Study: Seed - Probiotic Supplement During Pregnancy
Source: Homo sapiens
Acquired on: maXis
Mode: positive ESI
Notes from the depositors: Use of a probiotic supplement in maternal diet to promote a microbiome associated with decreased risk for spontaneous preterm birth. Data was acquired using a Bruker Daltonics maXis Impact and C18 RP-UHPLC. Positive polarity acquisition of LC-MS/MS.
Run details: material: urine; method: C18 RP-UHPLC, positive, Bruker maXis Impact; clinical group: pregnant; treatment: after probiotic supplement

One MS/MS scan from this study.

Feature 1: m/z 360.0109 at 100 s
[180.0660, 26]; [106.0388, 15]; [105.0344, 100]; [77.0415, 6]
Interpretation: Best ion formula, uncertain: C17H11ClNO4S+.
